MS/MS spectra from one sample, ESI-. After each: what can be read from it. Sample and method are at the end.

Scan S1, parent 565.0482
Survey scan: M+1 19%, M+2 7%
Big peaks (>33%)	323.028 [C9H12N2O9P-]; 96.969 [H2O4P-]; 78.959 [O3P-]
Mid-size peaks (8-33%)	565.047 [C15H23N2O17P2- (precursor)]; 384.984 [C9H11N2O11P2-]; 272.957; 211.001 [C5H8O7P-]; 158.925
Small peaks (<8%)	524.638; 386.430; 300.829; 241.012 [C6H10O8P-]; 112.875; 99.883; 93.015
-> C15H23N2O17P2-; most likely C15H24N2O17P2 as [M-H]-. No structure assigned. Class: Pyrimidine nucleotides. Confidence 0.97. Observed at 13.7 min. Energy setting: 35.
Ranked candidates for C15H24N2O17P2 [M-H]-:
- 0.30 Uridine diphosphate glucose, O=c1nc(O)ccn1C1OC(COP(=O)(O)OP(=O)(O)OC2OC(CO)C(O)C(O)C2O)C(O)C1O
- 0.70 other

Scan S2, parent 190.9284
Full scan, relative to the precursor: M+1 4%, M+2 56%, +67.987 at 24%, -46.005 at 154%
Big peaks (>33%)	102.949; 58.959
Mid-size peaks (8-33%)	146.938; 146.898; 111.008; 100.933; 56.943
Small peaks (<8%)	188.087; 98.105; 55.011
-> Reads as inorganic or metal-containing ion. Confidence 0.80. Observed at 13.7 min. Energy setting: 35.

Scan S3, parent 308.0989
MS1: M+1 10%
Big peaks (>33%)	87.008 [C3H3O3-]
Mid-size peaks (8-33%)	170.046 [C7H8NO4-]; 98.061 [C5H8NO-]
Small peaks (<8%)	262.802; 136.953; 108.041; 53.023
-> [M-H]- of C11H19NO9; probably N-acetylneuraminate, CC(=O)NC1C(O)CC(O)(C(=O)O)OC1C(O)C(O)CO or a near isomer. Class: Organooxygen compounds. Confidence 0.79. Observed at 13.7 min. Energy setting: 35.
Ranked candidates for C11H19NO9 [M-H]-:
- 0.40 N-acetylneuraminate, CC(=O)NC1C(O)CC(O)(C(=O)O)OC1C(O)C(O)CO
- 0.08 Aceneuramic acid, CC(=O)NC(C(O)CC(=O)C(=O)O)C(O)C(O)C(O)CO
- 0.52 other

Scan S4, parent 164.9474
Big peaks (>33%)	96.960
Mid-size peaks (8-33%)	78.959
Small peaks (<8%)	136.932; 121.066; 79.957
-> Reads as inorganic or metal-containing ion. Confidence 0.80. The spectrum may be mixed. Observed at 13.7 min. Energy setting: 35.

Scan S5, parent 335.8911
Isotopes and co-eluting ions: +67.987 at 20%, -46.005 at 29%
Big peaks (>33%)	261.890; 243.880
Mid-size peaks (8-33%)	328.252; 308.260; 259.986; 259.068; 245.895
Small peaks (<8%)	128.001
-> Reads as inorganic or metal-containing ion. Confidence 0.80. Observed at 13.7 min. Energy setting: 35.

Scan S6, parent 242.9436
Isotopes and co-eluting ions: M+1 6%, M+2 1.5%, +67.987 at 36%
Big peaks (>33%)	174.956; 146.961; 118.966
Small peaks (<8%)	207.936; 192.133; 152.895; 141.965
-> Reads as inorganic or metal-containing ion. This scan alone may not settle the call. Confidence 0.78. Observed at 13.7 min. Energy setting: 35.

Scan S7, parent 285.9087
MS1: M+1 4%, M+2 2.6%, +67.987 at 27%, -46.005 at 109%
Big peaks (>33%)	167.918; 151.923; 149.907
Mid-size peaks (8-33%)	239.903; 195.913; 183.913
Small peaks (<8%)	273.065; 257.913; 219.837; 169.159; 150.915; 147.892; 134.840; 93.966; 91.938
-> Reads as inorganic or metal-containing ion. Confidence 0.80. Observed at 13.7 min. Energy setting: 35.

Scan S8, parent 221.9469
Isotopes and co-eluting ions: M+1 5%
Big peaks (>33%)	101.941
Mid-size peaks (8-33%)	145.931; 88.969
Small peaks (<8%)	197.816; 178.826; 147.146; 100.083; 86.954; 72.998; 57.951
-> Reads as inorganic or metal-containing ion. Confidence 0.80. Observed at 13.7 min. Energy setting: 35.

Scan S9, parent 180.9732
Big peaks (>33%)	136.983 [C2HF3NaO2- (CO2 lost)]; 112.985 [C2F3O2- (CHNaO2 lost)]; 92.994
Mid-size peaks (8-33%)	92.920
Small peaks (<8%)	82.931; 58.964
-> Likely Trifluoroacetic acid, O=C(O)C(F)(F)F (C2HF3O2, [M-H+HCOONa]-). Another ion of the same compound would help confirm this. Confidence 0.71. The spectrum may be mixed. Observed at 13.7 min. Energy setting: 35.

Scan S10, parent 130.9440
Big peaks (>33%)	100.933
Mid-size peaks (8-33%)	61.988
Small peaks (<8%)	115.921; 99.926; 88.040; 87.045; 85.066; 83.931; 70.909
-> Reads as inorganic or metal-containing ion. Confidence 0.80. Observed at 13.7 min. Energy setting: 35.

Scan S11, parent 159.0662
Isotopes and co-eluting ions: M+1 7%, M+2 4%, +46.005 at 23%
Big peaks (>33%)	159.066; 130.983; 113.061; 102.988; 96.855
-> Best ion formula, uncertain: C7H11O4-. Some main peaks are unassigned, so the spectrum may be mixed. Observed at 13.8 min. Energy setting: 35.

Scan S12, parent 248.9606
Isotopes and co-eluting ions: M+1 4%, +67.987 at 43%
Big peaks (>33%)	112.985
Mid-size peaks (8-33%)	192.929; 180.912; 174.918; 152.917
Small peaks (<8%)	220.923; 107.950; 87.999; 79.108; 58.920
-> Reads as inorganic or metal-containing ion. Confidence 0.80. Observed at 13.8 min. Energy setting: 35.

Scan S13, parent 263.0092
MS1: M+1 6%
Big peaks (>33%)	199.038; 80.974 [H2O3P-]; 62.964
Mid-size peaks (8-33%)	244.999; 104.929; 84.882; 57.974
-> Best ion formula, uncertain: C5H13O8P2-. Confidence 0.89. Observed at 13.8 min. Energy setting: 35.

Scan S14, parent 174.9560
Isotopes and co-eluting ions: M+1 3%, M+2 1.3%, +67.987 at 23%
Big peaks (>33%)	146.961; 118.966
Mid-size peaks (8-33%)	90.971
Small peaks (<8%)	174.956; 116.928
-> Reads as calcium adduct ion (CaC3H3O6-). Confidence 0.89. Observed at 13.8 min. Energy setting: 35.

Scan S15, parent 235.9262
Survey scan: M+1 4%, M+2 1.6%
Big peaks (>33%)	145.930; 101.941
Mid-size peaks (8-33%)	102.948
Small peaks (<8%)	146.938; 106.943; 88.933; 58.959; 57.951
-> Reads as inorganic or metal-containing ion. Confidence 0.80. Observed at 13.8 min. Energy setting: 35.

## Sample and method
Source: Homo sapiens
MS platform: Thermo Fusion Tribrid Orbitrap
Preparation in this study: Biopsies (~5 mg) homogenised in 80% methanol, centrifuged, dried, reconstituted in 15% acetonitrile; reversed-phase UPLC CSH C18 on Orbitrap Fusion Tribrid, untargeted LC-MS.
Clinical group: ulcerative colitis
Treatment: after FMT-AID
Material: colon biopsy
Sample: chromatography: Reversed phase; ACQUITY UPLC CSH C18 (100 x 1 mm, 1.7 um); factor: Post-FMT
Data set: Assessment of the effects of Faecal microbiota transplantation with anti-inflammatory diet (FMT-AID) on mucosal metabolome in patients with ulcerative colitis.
